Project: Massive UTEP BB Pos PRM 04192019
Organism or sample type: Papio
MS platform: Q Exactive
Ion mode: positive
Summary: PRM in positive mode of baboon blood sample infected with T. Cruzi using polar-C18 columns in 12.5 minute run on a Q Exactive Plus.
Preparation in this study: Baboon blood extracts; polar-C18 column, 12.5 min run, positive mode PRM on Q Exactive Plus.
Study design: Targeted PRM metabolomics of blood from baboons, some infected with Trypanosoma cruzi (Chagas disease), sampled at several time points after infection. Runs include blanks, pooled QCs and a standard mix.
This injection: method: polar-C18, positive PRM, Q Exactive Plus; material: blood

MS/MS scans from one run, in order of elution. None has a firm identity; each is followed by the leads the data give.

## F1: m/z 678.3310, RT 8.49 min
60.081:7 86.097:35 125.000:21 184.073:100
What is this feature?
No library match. No formula scored well. Small ions: 86.097 C5H12N+, 60.081 C3H10N+.

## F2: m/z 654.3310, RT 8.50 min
55.055:12[C4H7+] 57.071:33[C4H9+] 59.050:8[C3H7O+] 60.081:8 83.050:71[C5H7O+] 86.097:44 89.060:12 91.055:9[C7H7+] 98.985:10[H4O4P+] 125.000:30[C2H6O4P+] 129.070:6[C10H9+] 141.070:6[C11H9+] 147.117:28[C11H15+] 175.015:26[C6H8O4P+] 181.026:40[C5H10O5P+] 184.073:100 227.046:17[C10H12O4P+] 239.046:7 313.119:25[C15H22O5P+] 337.023:37 369.184:8[C19H30O5P+] 393.086:16[C15H23O8P2+] 469.118:7[C21H27O8P2+] 525.181:12[C25H35O8P2+] 543.191:11 581.242:26[C29H43O8P2+ loss of C4H11N] 599.253:25 637.305:39[C33H51O8P2+ loss of NH3]
Annotation?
Tentative composition C33H54NO8P2+.

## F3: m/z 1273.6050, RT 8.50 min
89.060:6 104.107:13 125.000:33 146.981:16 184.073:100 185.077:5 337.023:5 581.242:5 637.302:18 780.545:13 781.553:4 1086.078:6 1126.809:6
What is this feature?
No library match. No formula scored well. Small ions: 104.107 C5H14NO+, 89.060 C4H9O2+.

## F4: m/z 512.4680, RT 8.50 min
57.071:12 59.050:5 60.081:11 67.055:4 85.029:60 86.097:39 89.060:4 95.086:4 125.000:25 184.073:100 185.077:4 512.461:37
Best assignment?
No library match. No formula scored well. Small ions: 86.097 C5H12N+, 85.029 C4H5O2+, 60.081 C3H10N+, 59.050 C3H7O+, 57.071 C4H9+.

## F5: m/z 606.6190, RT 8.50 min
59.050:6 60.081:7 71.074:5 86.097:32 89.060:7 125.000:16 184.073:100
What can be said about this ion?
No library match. No formula scored well. Small ions: 89.060 C4H9O2+, 86.097 C5H12N+, 60.081 C3H10N+, 59.050 C3H7O+.

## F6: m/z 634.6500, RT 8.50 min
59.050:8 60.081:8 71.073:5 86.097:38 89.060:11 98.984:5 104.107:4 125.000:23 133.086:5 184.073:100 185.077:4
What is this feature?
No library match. No formula scored well. Small ions: 89.060 C4H9O2+, 86.097 C5H12N+, 60.081 C3H10N+, 59.050 C3H7O+.

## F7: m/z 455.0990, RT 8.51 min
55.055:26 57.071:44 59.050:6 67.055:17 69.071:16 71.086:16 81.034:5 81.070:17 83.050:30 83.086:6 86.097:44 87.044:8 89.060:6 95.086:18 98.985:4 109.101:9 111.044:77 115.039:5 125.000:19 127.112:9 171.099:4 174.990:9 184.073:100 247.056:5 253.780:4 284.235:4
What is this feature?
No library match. No formula scored well. Small ions: 109.101 C8H13+, 95.086 C7H11+, 89.060 C4H9O2+, 87.044 C4H7O2+, 86.097 C5H12N+, 83.086 C6H11+, 81.070 C6H9+, 71.086 C5H11+, 69.071 C5H9+, 67.055 C5H7+, 59.050 C3H7O+, 57.071 C4H9+, 55.055 C4H7+.

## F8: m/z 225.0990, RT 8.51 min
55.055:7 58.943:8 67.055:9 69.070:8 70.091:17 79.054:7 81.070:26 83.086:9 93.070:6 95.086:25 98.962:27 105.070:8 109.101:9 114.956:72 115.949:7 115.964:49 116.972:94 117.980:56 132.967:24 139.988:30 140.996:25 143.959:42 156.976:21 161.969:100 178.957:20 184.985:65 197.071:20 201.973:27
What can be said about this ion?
Reads as inorganic or metal-containing ion. A better scan would help confirm this.
